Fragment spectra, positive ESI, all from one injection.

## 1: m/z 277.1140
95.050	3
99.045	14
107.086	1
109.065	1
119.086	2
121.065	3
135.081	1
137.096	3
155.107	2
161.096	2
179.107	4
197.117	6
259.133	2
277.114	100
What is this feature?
Small ions: 155.107 C9H15O2+. Elutes at 6.1 min.

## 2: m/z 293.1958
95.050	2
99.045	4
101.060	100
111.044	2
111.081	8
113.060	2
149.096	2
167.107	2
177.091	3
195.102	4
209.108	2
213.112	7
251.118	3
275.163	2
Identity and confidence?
Likely formula C14H28O6 ([M+H]+, ion C14H29O6+). Elutes at 6.2 min.
Peak formulas, by exact mass: 213.112 = C11H17O4+ loss of C3H12O2 | 195.102 = C11H15O3+ loss of C3H14O3 | 111.081 = C7H11O+ | 101.060 = C5H9O2+

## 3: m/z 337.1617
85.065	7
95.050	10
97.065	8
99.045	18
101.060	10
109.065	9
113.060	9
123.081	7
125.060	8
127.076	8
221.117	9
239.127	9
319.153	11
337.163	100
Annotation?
Best ion formula, uncertain: C16H26NaO6+. Elutes at 6.3 min.
Peak formulas, by exact mass: 337.163 = C16H26NaO6+ precursor | 319.153 = C16H24NaO5+ loss of H2O | 239.127 = C13H19O4+ loss of C3H7NaO2 | 221.117 = C13H17O3+ | 127.076 = C7H11O2+ | 125.060 = C7H9O2+ | 113.060 = C6H9O2+ | 109.065 = C7H9O+ | 101.060 = C5H9O2+ | 99.045 = C5H7O2+ | 97.065 = C6H9O+ | 95.050 = C6H7O+ | 85.065 = C5H9O+

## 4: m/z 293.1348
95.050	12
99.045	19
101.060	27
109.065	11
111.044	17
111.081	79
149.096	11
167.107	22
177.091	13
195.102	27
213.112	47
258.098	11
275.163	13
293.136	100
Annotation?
Best ion formula, uncertain: C14H22NaO5+. This scan alone may not settle the call. Elutes at 6.4 min.
Peak formulas, by exact mass: 293.136 = C14H22NaO5+ precursor | 213.112 = C11H17O4+ loss of C3H5NaO | 195.102 = C11H15O3+ loss of C3H7NaO2 | 177.091 = C11H13O2+ | 167.107 = C10H15O2+ | 149.096 = C10H13O+ | 111.081 = C7H11O+ | 111.044 = C6H7O2+ | 109.065 = C7H9O+ | 101.060 = C5H9O2+ | 99.045 = C5H7O2+ | 95.050 = C6H7O+

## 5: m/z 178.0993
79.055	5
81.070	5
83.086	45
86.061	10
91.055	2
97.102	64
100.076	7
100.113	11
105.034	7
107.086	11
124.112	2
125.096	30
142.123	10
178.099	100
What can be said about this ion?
Tentatively 8-chlorooctanamide, NC(=O)CCCCCCCCl (C8H16ClNO, [M+H]+). Class: Fatty Acyls. Elutes at 6.6 min.
Peak formulas, by exact mass: 178.099 = C8H17ClNO+ precursor | 142.123 = C8H16NO+ loss of HCl | 100.113 = C6H14N+ loss of C2H3ClO | 100.076 = C5H10NO+ loss of C3H7Cl | 97.102 = C7H13+ loss of CH4ClNO | 86.061 = C4H8NO+ loss of C4H9Cl | 83.086 = C6H11+ loss of C2H6ClNO | 81.070 = C6H9+ loss of C2H8ClNO | 79.055 = C6H7+ loss of C2H10ClNO
Structure candidates for C8H16ClNO [M+H]+, most likely first: 8-chlorooctanamide, NC(=O)CCCCCCCCl, p=0.64 | none of these, p=0.36

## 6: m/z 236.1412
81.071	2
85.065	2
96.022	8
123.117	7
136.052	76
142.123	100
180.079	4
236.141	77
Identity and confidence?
Ranked ion formulas (unconfirmed): C11H23ClNO2+ (score 0.09, explains 100%). Small ions: 142.123 C8H16NO+, 123.117 C9H15+. Elutes at 6.7 min.

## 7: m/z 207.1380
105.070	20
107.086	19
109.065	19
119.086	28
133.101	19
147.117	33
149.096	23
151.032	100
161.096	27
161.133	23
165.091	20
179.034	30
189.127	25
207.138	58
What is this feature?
The ion is C13H19O2+. Elutes at 6.7 min.
Peak formulas, by exact mass: 207.138 = C13H19O2+ precursor | 189.127 = C13H17O+ loss of H2O | 165.091 = C10H13O2+ loss of C3H6 | 161.133 = C12H17+ loss of CH2O2 | 161.096 = C11H13O+ loss of C2H6O | 149.096 = C10H13O+ loss of C3H6O | 147.117 = C11H15+ loss of C2H4O2 | 133.101 = C10H13+ loss of C3H6O2 | 119.086 = C9H11+ loss of C4H8O2 | 109.065 = C7H9O+ loss of C6H10O | 107.086 = C8H11+ | 105.070 = C8H9+

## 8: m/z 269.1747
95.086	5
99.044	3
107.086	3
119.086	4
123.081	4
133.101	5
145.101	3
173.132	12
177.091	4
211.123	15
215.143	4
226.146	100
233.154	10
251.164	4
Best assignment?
Likely formula C15H24O4 ([M+H]+, ion C15H25O4+). Some main peaks are unassigned, so the spectrum may be mixed. Elutes at 6.8 min.

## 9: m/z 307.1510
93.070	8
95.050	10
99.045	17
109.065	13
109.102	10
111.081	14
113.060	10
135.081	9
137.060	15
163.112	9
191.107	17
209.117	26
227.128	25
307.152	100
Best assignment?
Likely formula C15H24O5 ([M+Na]+, ion C15H24NaO5+). Elutes at 6.8 min.
Peak formulas, by exact mass: 307.152 = C15H24NaO5+ precursor | 227.128 = C12H19O4+ loss of C3H5NaO | 209.117 = C12H17O3+ loss of C3H7NaO2 | 191.107 = C12H15O2+ | 163.112 = C11H15O+ | 137.060 = C8H9O2+ | 113.060 = C6H9O2+ | 111.081 = C7H11O+ | 109.102 = C8H13+ | 109.065 = C7H9O+ | 99.045 = C5H7O2+ | 95.050 = C6H7O+ | 93.070 = C7H9+

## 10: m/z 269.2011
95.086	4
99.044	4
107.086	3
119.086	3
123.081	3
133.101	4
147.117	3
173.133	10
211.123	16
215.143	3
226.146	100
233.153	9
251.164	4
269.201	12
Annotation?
Ranked ion formulas (unconfirmed): C18H25N2+ (score 0.66, explains 75%). If right, neutral C18H24N2, [M+H]+. If C18H25N2+: peaks explained: 211.123 C14H15N2+, 173.133 C13H17+, 133.101 C10H13+, 95.086 C7H11+. Elutes at 6.8 min.

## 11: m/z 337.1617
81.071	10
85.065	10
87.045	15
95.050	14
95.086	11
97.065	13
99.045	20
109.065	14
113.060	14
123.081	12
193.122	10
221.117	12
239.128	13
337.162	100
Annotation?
Best ion formula, uncertain: C16H26NaO6+. Elutes at 6.8 min.
Peak formulas, by exact mass: 337.162 = C16H26NaO6+ precursor | 239.128 = C13H19O4+ loss of C3H7NaO2 | 193.122 = C12H17O2+ | 113.060 = C6H9O2+ | 109.065 = C7H9O+ | 99.045 = C5H7O2+ | 97.065 = C6H9O+ | 95.086 = C7H11+ | 95.050 = C6H7O+ | 87.045 = C4H7O2+ | 85.065 = C5H9O+ | 81.071 = C6H9+

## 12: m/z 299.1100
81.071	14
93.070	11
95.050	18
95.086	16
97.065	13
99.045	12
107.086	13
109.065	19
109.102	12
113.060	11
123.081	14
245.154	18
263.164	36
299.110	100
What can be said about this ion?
Best ion formula, uncertain: C12H20NaO7+. Elutes at 6.8 min.
Peak formulas, by exact mass: 299.110 = C12H20NaO7+ precursor | 113.060 = C6H9O2+ | 109.102 = C8H13+ | 109.065 = C7H9O+ | 107.086 = C8H11+ | 99.045 = C5H7O2+ | 97.065 = C6H9O+ | 95.086 = C7H11+ | 95.050 = C6H7O+ | 93.070 = C7H9+ | 81.071 = C6H9+

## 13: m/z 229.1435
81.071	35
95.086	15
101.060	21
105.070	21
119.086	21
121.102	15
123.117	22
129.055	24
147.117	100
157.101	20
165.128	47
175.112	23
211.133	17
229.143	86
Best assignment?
Probably FA 12:2;O2, C12H20O4, as [M+H]+. Elutes at 6.9 min.
Peak formulas, by exact mass: 229.143 = C12H21O4+ precursor | 211.133 = C12H19O3+ loss of H2O | 175.112 = C12H15O+ loss of 3 H2O | 165.128 = C11H17O+ loss of CH2O2 + H2O | 157.101 = C12H13+ loss of H8O4 | 147.117 = C11H15+ loss of CH6O4 | 129.055 = C6H9O3+ | 123.117 = C9H15+ | 119.086 = C9H11+ | 105.070 = C8H9+ | 101.060 = C5H9O2+ | 95.086 = C7H11+ | 81.071 = C6H9+

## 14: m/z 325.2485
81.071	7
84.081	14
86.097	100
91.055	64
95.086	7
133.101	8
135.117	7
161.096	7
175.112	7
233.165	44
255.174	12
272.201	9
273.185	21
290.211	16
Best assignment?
Ranked ion formulas (unconfirmed): C18H33N2O3+ (score 0.90, explains 80%). If right, neutral C18H32N2O3, [M+H]+. If C18H33N2O3+: peaks explained: 290.211 C18H28NO2+, 272.201 C18H26NO+, 175.112 C12H15O+, 161.096 C11H13O+, 135.117 C10H15+, 133.101 C10H13+, 95.086 C7H11+, 91.055 C7H7+, 86.097 C5H12N+, 84.081 C5H10N+, 81.071 C6H9+. Neutral losses: H2O + NH3 to 290.211. Elutes at 6.9 min.

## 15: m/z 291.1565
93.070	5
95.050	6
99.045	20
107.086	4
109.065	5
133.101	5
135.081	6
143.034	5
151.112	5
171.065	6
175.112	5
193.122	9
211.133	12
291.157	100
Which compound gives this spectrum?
Likely formula C15H24O4 ([M+Na]+, ion C15H24NaO4+). Elutes at 7.0 min.
Peak formulas, by exact mass: 291.157 = C15H24NaO4+ precursor | 211.133 = C12H19O3+ loss of C3H5NaO | 193.122 = C12H17O2+ loss of C3H7NaO2 | 175.112 = C12H15O+ | 171.065 = C8H11O4+ | 151.112 = C10H15O+ | 143.034 = C6H7O4+ | 133.101 = C10H13+ | 109.065 = C7H9O+ | 107.086 = C8H11+ | 99.045 = C5H7O2+ | 95.050 = C6H7O+ | 93.070 = C7H9+

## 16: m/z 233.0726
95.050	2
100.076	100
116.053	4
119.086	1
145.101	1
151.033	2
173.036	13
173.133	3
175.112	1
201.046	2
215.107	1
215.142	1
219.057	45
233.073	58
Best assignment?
Best ion formula, uncertain: C13H14O2P+. Some main peaks are unassigned, so the spectrum may be mixed. Elutes at 7.1 min.

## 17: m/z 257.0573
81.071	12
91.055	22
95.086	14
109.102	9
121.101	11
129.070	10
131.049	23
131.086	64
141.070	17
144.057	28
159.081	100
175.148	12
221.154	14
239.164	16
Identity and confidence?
Ranked ion formulas (unconfirmed): C11H14O5P+ (score 0.60, explains 86%); C12H14ClO4+ (score 0.25, explains 86%). If right, neutral C11H13O5P, [M+H]+. If C11H14O5P+: peaks explained: 159.081 C11H11O+, 141.070 C11H9+, 131.086 C10H11+, 131.049 C9H7O+, 129.070 C10H9+, 109.102 C8H13+, 95.086 C7H11+, 91.055 C7H7+, 81.071 C6H9+. Neutral losses: H3PO4 to 159.081. Elutes at 7.1 min.

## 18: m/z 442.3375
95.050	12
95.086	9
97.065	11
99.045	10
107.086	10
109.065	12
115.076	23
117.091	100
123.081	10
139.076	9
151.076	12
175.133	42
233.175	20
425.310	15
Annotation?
[M+NH4]+ of C21H44O8; probably PPG (7), CC(O)COC(C)COC(C)COC(C)COC(C)COC(C)COC(C)CO or a near isomer. Class: Organooxygen compounds. Elutes at 7.1 min.
Peak formulas, by exact mass: 233.175 = C12H25O4+ | 175.133 = C9H19O3+ | 151.076 = C9H11O2+ | 139.076 = C8H11O2+ | 117.091 = C6H13O2+ | 115.076 = C6H11O2+ | 109.065 = C7H9O+ | 107.086 = C8H11+ | 99.045 = C5H7O2+ | 97.065 = C6H9O+ | 95.086 = C7H11+ | 95.050 = C6H7O+
Structure candidates for C21H44O8 [M+NH4]+, most likely first: PPG (7), CC(O)COC(C)COC(C)COC(C)COC(C)COC(C)COC(C)CO, p=0.42 | OCCCOCCCOCCCOCCCOCCCOCCCOCCCO, p=0.10 | CC(O)COCC(C)OCC(C)OCC(C)OCC(C)OCC(C)OCC(C)O, p=0.07 | none of these, p=0.41

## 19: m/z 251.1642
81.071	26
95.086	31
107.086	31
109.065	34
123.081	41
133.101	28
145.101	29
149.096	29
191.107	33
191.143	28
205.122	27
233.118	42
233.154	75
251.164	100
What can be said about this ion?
Likely formula C15H22O3 ([M+H]+, ion C15H23O3+). Elutes at 7.2 min.
Peak formulas, by exact mass: 251.164 = C15H23O3+ precursor | 233.154 = C15H21O2+ loss of H2O | 205.122 = C13H17O2+ loss of C2H6O | 191.143 = C13H19O+ loss of C2H4O2 | 191.107 = C12H15O2+ loss of C3H8O | 149.096 = C10H13O+ | 145.101 = C11H13+ | 133.101 = C10H13+ | 109.065 = C7H9O+ | 107.086 = C8H11+ | 95.086 = C7H11+ | 81.071 = C6H9+

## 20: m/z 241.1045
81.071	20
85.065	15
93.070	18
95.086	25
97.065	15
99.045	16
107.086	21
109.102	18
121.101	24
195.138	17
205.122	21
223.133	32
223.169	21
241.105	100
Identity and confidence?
Best ion formula, uncertain: C10H18NaO5+. Elutes at 7.2 min.
Peak formulas, by exact mass: 241.105 = C10H18NaO5+ precursor | 109.102 = C8H13+ | 107.086 = C8H11+ | 99.045 = C5H7O2+ | 97.065 = C6H9O+ | 95.086 = C7H11+ | 93.070 = C7H9+ | 85.065 = C5H9O+ | 81.071 = C6H9+

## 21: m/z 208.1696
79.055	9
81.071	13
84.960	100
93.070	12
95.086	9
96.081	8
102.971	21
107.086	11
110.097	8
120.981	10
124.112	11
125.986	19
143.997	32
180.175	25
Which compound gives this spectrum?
Best ion formula, uncertain: C13H22NO+. Some main peaks are unassigned, so the spectrum may be mixed. Elutes at 7.3 min.

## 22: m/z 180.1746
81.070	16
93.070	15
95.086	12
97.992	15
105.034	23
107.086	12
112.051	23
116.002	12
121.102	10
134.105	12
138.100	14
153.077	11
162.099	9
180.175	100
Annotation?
Best ion formula, uncertain: C12H22N+. Possibly formed in the source. Elutes at 7.4 min.

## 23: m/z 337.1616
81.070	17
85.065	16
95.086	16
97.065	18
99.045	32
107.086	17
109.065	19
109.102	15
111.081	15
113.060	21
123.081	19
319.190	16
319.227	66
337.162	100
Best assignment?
Best ion formula, uncertain: C16H26NaO6+. Another ion of the same compound would help confirm this. Elutes at 7.4 min.
Peak formulas, by exact mass: 337.162 = C16H26NaO6+ precursor | 113.060 = C6H9O2+ | 111.081 = C7H11O+ | 109.102 = C8H13+ | 109.065 = C7H9O+ | 107.086 = C8H11+ | 99.045 = C5H7O2+ | 97.065 = C6H9O+ | 95.086 = C7H11+ | 85.065 = C5H9O+ | 81.070 = C6H9+

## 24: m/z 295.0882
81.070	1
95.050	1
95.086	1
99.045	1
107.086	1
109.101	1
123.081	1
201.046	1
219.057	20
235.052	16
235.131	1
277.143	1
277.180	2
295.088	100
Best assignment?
Best ion formula, uncertain: C18H16O2P+. Elutes at 7.4 min.
Peak formulas, by exact mass: 295.088 = C18H16O2P+ precursor | 219.057 = C12H12O2P+ loss of C6H4
Structure candidates for C18H15O2P [M+H]+, most likely first: O=P(Oc1ccccc1)(c1ccccc1)c1ccccc1, p=0.37 | c1ccc(P2(c3ccccc3)(c3ccccc3)OO2)cc1, p=0.04 | O=P(c1ccccc1)(c1ccccc1)c1ccccc1O, p=0.04 | 2-[(E)-2-diphenylphosphorylethenyl]furan, O=P(C=Cc1ccco1)(c1ccccc1)c1ccccc1, p=0.03 | none of these, p=0.52

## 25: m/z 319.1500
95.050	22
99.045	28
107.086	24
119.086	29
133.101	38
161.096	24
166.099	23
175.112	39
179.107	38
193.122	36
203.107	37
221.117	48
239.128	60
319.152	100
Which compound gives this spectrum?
Best ion formula, uncertain: C16H24NaO5+. Elutes at 7.5 min.
Peak formulas, by exact mass: 319.152 = C16H24NaO5+ precursor | 239.128 = C13H19O4+ loss of C3H5NaO | 221.117 = C13H17O3+ loss of C3H7NaO2 | 203.107 = C13H15O2+ | 193.122 = C12H17O2+ | 179.107 = C11H15O2+ | 175.112 = C12H15O+ | 166.099 = C10H14O2+• | 161.096 = C11H13O+ | 133.101 = C10H13+ | 119.086 = C9H11+ | 107.086 = C8H11+ | 99.045 = C5H7O2+ | 95.050 = C6H7O+

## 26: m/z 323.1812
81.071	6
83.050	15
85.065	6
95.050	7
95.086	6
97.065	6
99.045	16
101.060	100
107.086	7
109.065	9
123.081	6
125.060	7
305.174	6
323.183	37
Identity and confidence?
Small ions: 125.060 C7H9O2+, 109.065 C7H9O+, 107.086 C8H11+, 101.060 C5H9O2+, 99.045 C5H7O2+, 97.065 C6H9O+, 95.086 C7H11+, 95.050 C6H7O+, 85.065 C5H9O+, 83.050 C5H7O+, 81.071 C6H9+. Elutes at 7.5 min.

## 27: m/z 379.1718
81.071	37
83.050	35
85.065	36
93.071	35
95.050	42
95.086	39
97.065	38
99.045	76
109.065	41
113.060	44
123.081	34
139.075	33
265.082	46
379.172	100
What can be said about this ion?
Small ions: 113.060 C6H9O2+, 109.065 C7H9O+, 99.045 C5H7O2+, 97.065 C6H9O+, 95.086 C7H11+, 95.050 C6H7O+, 93.071 C7H9+, 85.065 C5H9O+, 83.050 C5H7O+, 81.071 C6H9+. Elutes at 7.6 min.

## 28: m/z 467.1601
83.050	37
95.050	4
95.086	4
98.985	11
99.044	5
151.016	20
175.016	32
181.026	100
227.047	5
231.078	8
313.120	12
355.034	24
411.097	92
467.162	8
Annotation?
Best ion formula, uncertain: C19H33O9P2+. Elutes at 7.6 min.
Peak formulas, by exact mass: 467.162 = C19H33O9P2+ precursor | 411.097 = C15H25O9P2+ loss of C4H8 | 355.034 = C11H17O9P2+ | 313.120 = C15H22O5P+ | 231.078 = C10H16O4P+ | 227.047 = C10H12O4P+ | 181.026 = C5H10O5P+ | 175.016 = C6H8O4P+ | 151.016 = C4H8O4P+ | 99.044 = C5H7O2+ | 98.985 = H4O4P+ | 95.086 = C7H11+ | 95.050 = C6H7O+ | 83.050 = C5H7O+

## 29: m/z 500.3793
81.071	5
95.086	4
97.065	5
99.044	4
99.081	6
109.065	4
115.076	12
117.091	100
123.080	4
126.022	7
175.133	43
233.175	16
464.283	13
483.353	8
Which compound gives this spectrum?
[M+NH4]+ of C24H50O9; probably PPG (8), CC(O)COC(C)COC(C)COC(C)COC(C)COC(C)COC(C)COC(C)CO or a near isomer. Class: Organooxygen compounds. Elutes at 7.7 min.
Peak formulas, by exact mass: 483.353 = C24H51O9+ loss of NH3 | 233.175 = C12H25O4+ | 175.133 = C9H19O3+ | 117.091 = C6H13O2+ | 115.076 = C6H11O2+ | 109.065 = C7H9O+ | 99.081 = C6H11O+ | 99.044 = C5H7O2+ | 97.065 = C6H9O+ | 95.086 = C7H11+ | 81.071 = C6H9+
Structure candidates for C24H50O9 [M+NH4]+, most likely first: PPG (8), CC(O)COC(C)COC(C)COC(C)COC(C)COC(C)COC(C)COC(C)CO, p=0.21 | none of these, p=0.79

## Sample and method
Source given for the study: Lingulodinium
Instrument: Q Exactive
Method: positive mode
Setting: coastal pier, red tide bloom
Material: sea spray aerosol (PPL extracted)
Title: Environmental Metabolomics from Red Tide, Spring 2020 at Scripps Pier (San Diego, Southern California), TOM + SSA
Tags: DOM, TOM, Environmental Metabolomics, Sea Spray Aerosols, Red Tide, Dinoflagelate
Accession: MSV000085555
